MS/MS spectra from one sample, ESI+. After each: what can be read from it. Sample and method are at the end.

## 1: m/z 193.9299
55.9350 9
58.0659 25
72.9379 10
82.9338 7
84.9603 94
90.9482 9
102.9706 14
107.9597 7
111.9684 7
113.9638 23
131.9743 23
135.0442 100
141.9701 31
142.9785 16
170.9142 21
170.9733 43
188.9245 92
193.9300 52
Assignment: Precursor loses HPO3 to 113.9638. Formula: undetermined. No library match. Retention 0.9 min.

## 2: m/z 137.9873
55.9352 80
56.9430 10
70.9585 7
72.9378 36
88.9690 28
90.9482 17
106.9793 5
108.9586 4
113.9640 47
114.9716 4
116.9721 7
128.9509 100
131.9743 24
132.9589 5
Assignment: Reads as inorganic or metal-containing ion. Retention 0.8 min.

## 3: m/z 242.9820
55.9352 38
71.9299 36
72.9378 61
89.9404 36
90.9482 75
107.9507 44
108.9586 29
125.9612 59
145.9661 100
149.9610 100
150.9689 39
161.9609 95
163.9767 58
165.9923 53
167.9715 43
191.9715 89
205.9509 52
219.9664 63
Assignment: Reads as inorganic or metal-containing ion. Retention 0.8 min.

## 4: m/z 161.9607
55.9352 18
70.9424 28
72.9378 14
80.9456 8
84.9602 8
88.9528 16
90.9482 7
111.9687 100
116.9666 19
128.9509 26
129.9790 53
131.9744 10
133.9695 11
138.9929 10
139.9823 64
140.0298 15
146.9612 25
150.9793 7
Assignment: Reads as inorganic or metal-containing ion. Retention 0.9 min.

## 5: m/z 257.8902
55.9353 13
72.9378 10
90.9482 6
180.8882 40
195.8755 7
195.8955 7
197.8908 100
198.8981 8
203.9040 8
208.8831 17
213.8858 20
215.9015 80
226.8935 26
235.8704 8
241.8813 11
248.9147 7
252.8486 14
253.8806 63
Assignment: Reads as inorganic or metal-containing ion. Retention 0.9 min.

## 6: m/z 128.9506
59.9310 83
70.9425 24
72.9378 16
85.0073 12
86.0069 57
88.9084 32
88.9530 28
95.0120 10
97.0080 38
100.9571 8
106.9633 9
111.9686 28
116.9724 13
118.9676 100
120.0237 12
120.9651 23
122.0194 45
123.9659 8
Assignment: Reads as inorganic or metal-containing ion. Retention 0.8 min.

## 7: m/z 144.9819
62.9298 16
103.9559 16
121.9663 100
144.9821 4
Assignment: Reads as inorganic or metal-containing ion. Retention 0.5 min.

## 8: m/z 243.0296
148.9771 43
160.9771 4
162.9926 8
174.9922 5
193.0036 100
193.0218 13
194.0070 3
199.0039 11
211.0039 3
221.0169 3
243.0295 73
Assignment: Reads as metal adduct ion. Retention 0.7 min.

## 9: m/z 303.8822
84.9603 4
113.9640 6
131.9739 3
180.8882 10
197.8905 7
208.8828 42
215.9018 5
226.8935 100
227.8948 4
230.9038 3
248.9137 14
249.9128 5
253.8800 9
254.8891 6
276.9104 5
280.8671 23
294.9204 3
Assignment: Reads as inorganic or metal-containing ion. Retention 0.9 min.

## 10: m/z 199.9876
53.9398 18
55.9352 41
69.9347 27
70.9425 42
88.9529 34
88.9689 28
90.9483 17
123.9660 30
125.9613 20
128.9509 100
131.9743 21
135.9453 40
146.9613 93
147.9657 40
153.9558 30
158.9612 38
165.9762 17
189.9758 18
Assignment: Reads as inorganic or metal-containing ion. Retention 0.8 min.

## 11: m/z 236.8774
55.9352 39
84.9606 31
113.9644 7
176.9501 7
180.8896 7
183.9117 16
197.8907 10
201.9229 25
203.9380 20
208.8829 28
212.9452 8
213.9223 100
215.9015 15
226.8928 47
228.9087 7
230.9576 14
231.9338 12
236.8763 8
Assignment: Reads as inorganic or metal-containing ion. Retention 0.9 min.

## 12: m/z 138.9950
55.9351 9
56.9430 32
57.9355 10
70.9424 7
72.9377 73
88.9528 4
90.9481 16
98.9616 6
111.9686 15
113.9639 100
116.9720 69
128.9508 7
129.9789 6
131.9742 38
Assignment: Reads as inorganic or metal-containing ion. Retention 0.7 min.

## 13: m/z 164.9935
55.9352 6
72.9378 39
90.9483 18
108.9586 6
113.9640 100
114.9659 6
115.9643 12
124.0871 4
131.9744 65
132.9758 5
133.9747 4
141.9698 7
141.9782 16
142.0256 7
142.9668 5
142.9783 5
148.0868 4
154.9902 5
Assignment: Reads as inorganic or metal-containing ion. Retention 0.9 min.

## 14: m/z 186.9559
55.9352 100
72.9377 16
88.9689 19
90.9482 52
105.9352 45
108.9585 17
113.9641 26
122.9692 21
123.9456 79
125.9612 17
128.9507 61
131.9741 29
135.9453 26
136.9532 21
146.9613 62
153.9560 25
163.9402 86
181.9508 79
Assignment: Reads as inorganic or metal-containing ion. Retention 0.8 min.

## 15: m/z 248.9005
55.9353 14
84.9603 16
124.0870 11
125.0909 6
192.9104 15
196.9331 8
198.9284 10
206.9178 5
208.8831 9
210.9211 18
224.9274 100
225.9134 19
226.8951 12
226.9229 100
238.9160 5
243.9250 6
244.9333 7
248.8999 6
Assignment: Reads as inorganic or metal-containing ion. Retention 0.8 min.

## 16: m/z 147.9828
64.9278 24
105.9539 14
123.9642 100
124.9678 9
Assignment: Reads as inorganic or metal-containing ion. Retention 0.7 min.

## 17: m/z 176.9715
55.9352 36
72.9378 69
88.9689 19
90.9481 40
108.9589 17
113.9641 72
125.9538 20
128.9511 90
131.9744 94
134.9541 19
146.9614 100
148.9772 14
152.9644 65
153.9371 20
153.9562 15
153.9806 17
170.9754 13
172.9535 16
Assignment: Reads as inorganic or metal-containing ion. Retention 0.8 min.

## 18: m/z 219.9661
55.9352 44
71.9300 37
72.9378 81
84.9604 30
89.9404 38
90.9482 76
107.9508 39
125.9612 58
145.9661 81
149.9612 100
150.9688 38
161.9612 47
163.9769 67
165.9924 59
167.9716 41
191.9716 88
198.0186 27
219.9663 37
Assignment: Reads as inorganic or metal-containing ion. Retention 0.8 min.

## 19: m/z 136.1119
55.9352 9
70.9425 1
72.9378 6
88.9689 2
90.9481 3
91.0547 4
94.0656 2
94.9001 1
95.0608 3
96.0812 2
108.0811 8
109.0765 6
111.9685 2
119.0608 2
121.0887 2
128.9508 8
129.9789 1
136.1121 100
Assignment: Best ion formula, uncertain: C9H14N+. Retention 0.7 min.

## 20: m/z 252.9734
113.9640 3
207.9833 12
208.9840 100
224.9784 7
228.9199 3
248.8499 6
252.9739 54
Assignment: Reads as inorganic or metal-containing ion. Retention 0.8 min.

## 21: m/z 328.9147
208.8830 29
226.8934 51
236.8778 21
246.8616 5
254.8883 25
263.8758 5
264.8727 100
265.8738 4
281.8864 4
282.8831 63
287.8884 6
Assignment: Reads as inorganic or metal-containing ion. Retention 0.7 min.

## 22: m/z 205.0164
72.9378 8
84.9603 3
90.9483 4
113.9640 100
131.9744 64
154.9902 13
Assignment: Reads as inorganic or metal-containing ion. Retention 0.8 min.

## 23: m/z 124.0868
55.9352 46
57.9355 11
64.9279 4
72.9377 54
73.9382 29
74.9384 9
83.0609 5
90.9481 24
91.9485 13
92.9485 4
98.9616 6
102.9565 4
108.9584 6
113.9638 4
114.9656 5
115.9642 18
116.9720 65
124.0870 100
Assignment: Reads as inorganic or metal-containing ion. Retention 0.7 min.

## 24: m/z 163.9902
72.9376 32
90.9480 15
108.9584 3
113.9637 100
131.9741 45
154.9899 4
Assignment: Reads as inorganic or metal-containing ion. Retention 0.7 min.

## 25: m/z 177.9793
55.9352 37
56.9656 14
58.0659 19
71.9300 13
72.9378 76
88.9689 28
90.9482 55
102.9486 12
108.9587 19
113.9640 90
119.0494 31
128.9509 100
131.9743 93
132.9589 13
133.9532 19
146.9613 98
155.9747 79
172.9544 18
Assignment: Reads as inorganic or metal-containing ion. Retention 0.8 min.

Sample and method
Organism listed for the study: Rattus norvegicus
Acquired on: Q Exactive
Study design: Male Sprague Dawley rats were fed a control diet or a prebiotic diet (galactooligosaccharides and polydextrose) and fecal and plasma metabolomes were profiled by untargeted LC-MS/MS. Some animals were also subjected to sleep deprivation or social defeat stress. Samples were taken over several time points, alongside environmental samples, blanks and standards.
Sample: method: wash method
Study: ONR Primary - Stool and Plasma
Keywords: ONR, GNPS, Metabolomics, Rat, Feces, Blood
